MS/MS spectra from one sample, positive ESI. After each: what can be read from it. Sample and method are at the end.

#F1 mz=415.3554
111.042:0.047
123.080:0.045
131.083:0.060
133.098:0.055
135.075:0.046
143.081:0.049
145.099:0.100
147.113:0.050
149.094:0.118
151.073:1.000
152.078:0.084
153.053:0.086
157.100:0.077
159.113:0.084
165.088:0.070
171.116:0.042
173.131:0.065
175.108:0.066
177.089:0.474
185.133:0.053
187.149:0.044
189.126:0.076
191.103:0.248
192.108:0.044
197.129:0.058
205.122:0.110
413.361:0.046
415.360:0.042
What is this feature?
Best ion formula, uncertain: C28H47O2+. A better scan would help confirm this. Much of the strong signal is not assigned to this ion. Elutes at 533 s.

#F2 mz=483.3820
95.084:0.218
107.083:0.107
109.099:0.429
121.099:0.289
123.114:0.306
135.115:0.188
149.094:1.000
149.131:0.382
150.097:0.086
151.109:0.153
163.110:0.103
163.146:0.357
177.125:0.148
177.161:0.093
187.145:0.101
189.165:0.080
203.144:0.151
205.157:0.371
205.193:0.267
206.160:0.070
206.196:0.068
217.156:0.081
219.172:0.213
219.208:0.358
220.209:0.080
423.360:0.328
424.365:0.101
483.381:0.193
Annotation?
Ion formula C32H51O3+; adduct and structure open. A better scan would help confirm this. Much of the strong signal is not assigned to this ion. Elutes at 533 s.

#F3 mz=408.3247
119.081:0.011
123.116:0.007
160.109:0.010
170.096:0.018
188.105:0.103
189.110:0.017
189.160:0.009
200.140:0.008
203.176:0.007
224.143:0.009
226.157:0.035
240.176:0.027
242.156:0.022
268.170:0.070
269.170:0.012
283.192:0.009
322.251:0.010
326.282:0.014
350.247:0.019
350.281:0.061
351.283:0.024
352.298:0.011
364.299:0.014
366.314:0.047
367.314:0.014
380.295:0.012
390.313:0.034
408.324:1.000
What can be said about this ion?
Best ion formula, uncertain: C28H42NO+. A better scan would help confirm this. Elutes at 535 s.

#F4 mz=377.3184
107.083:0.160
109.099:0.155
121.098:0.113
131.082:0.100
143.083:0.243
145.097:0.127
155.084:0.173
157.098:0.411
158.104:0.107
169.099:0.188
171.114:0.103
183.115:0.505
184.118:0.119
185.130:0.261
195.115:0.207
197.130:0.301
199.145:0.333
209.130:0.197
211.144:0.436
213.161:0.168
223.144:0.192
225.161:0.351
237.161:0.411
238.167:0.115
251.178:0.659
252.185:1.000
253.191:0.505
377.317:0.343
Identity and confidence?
Best ion formula, uncertain: C28H41+. A better scan would help confirm this. Much of the strong signal is not assigned to this ion. Elutes at 539 s.

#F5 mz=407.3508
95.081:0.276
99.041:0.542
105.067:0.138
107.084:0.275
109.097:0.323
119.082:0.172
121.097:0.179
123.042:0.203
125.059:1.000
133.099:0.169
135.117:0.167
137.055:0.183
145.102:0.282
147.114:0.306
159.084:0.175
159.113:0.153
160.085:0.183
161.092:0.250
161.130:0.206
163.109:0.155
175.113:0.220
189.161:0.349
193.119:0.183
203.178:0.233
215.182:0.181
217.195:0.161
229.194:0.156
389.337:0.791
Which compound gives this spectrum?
Best ion formula, uncertain: C26H47O3+. A better scan would help confirm this. Much of the strong signal is not assigned to this ion. Elutes at 540 s.

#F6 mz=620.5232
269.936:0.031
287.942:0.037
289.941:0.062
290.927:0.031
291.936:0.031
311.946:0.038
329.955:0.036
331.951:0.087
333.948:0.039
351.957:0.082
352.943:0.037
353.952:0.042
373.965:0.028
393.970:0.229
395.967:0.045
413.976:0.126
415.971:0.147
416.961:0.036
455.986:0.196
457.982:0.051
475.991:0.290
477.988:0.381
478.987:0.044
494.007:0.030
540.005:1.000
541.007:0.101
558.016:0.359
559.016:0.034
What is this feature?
Best ion formula, uncertain: C38H70NO5+. Much of the strong signal is not assigned to this ion. Elutes at 540 s.

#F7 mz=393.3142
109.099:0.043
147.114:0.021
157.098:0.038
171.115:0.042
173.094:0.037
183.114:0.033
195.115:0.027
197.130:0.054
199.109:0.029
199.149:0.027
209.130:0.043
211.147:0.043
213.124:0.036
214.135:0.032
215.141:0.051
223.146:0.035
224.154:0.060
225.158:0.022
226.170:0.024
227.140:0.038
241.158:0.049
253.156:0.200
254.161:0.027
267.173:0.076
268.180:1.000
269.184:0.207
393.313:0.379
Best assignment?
Best ion formula, uncertain: C28H41O+. A better scan would help confirm this. Elutes at 541 s.

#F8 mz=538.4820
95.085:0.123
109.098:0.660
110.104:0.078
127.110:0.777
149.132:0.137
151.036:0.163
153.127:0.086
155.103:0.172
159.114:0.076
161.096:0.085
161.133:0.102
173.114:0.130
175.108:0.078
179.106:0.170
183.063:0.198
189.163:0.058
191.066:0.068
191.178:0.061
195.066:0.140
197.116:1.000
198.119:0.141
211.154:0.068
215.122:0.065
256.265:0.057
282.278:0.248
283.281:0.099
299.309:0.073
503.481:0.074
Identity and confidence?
Best ion formula, uncertain: C33H64NO4+. Elutes at 542 s.

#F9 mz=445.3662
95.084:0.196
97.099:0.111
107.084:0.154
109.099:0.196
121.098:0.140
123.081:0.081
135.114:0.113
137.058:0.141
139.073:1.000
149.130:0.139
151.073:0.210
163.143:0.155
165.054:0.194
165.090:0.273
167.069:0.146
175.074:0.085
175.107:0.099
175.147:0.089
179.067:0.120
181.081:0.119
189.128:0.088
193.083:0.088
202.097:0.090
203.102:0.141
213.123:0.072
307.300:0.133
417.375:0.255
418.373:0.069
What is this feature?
Best ion formula, uncertain: C29H49O3+. A better scan would help confirm this. Much of the strong signal is not assigned to this ion. Elutes at 544 s.

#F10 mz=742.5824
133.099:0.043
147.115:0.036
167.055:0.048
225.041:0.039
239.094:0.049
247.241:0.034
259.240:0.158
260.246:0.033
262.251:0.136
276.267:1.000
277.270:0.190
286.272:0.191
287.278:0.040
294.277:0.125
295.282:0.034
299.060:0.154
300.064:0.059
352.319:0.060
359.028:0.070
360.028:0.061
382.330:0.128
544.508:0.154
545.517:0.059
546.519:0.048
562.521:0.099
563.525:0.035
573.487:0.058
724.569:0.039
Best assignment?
Ion formula C42H80NO9+; adduct and structure open. Elutes at 544 s.

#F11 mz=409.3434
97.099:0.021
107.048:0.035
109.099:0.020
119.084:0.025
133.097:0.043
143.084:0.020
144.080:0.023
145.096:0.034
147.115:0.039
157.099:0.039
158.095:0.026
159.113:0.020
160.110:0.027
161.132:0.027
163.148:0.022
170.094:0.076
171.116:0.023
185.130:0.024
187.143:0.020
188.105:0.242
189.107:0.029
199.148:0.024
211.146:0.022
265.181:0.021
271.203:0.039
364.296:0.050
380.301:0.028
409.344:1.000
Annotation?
By mass alone: 171.116 C13H15+, 163.148 C12H19+, 161.132 C12H17+, 159.113 C7H15N2O2+, 158.095 C11H12N+, 145.096 C6H13N2O2+, 144.080 C10H10N+. Elutes at 545 s.

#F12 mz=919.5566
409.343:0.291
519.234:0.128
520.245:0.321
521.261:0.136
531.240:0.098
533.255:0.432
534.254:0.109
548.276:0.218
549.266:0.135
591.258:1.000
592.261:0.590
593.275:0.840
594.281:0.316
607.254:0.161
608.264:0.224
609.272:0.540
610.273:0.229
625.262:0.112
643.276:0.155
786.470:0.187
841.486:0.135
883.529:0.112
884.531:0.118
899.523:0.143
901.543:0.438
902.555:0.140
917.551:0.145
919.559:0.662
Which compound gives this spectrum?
C55H75N4O8+; most likely C55H74N4O8 as [M+H]+. No structure assigned. Elutes at 546 s.
Peaks: 919.559 C55H75N4O8+ (precursor); 902.555 C55H74N4O7+•; 901.543 C55H73N4O7+ (H2O lost); 841.486 C52H65N4O6+ (C3H10O2 lost); 643.276 C35H39N4O8+; 625.262 C35H37N4O7+; 609.272 C35H37N4O6+; 608.264 C37H38NO7+; 607.254 C35H35N4O6+; 593.275 C35H37N4O5+; 591.258 C35H35N4O5+; 548.276 C31H38N3O6+; 531.240 C33H31N4O3+; 521.261 C25H37N4O8+; 519.234 C29H33N3O6+•; 409.343 C24H45N2O3+

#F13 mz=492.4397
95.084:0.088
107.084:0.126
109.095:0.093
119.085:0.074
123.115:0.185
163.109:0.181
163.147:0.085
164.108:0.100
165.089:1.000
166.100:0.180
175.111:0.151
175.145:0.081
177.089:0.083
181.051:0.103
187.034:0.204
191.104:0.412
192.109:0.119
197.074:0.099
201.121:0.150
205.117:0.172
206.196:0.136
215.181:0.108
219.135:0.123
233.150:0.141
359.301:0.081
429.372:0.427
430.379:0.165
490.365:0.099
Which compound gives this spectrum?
Best ion formula, uncertain: C31H58NO3+. Elutes at 548 s.

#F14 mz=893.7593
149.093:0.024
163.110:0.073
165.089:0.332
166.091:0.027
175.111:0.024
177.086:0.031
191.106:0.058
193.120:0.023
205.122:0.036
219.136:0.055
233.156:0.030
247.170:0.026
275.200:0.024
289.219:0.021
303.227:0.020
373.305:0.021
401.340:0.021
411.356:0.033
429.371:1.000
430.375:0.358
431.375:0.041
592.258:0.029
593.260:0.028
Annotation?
Best ion formula, uncertain: C58H101O6+. A better scan would help confirm this. Elutes at 549 s.
Peaks: 429.371 C29H49O2+; 191.106 C12H15O2+

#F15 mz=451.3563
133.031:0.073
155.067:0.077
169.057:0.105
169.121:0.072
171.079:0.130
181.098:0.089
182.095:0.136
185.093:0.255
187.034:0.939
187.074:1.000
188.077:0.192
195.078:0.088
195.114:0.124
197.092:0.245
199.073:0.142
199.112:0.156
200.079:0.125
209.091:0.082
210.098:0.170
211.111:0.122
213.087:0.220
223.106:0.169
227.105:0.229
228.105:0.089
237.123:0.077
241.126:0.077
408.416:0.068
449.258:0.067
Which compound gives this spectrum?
Best ion formula, uncertain: C31H47O2+. Much of the strong signal is not assigned to this ion. Elutes at 549 s.

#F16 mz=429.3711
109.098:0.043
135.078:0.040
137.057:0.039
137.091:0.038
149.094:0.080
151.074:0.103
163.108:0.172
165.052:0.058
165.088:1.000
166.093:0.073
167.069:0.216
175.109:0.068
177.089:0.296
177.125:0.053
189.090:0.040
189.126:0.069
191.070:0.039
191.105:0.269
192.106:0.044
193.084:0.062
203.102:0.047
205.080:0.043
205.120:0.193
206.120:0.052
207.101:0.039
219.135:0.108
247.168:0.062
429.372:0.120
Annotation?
Best ion formula, uncertain: C29H49O2+. A better scan would help confirm this. Much of the strong signal is not assigned to this ion. Elutes at 550 s.

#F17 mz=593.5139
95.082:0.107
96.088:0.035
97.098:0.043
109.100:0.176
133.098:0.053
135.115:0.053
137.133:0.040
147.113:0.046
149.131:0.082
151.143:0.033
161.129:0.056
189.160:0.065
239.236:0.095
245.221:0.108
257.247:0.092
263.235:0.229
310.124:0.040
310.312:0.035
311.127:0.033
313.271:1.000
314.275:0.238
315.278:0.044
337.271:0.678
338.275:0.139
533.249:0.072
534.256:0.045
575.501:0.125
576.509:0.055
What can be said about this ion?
Ion formula C37H69O5+; adduct and structure open. A better scan would help confirm this. Elutes at 551 s.

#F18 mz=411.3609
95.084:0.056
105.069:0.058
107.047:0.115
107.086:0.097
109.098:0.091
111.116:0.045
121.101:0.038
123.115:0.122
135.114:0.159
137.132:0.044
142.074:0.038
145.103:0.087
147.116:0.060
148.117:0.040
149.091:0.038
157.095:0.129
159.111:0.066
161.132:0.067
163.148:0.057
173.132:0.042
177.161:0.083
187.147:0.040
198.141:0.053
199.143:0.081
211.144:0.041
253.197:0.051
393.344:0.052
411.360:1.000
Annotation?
Best ion formula, uncertain: C29H47O+. Elutes at 555 s.

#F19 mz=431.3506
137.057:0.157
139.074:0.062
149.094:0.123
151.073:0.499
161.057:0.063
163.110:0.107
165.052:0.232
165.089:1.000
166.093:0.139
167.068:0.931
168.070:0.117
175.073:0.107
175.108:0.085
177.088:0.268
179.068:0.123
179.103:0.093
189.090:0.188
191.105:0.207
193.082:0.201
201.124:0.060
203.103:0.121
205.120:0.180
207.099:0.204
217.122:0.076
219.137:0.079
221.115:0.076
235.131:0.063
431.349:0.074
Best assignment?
Best ion formula, uncertain: C28H47O3+. A better scan would help confirm this. Much of the strong signal is not assigned to this ion. Elutes at 555 s.

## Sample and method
Species: Atta texana
MS platform: maXis
Sample: extract: dichloromethane-methanol (2:1); material: fungus garden; method: C18 reversed phase LC, maXis Q-TOF, ESI positive; setting: fungus garden layer A
Dataset: 3D Atta texana fungus garden deconstruction - raw data
Tags: Atta texana, Fungus-growing Atta texana
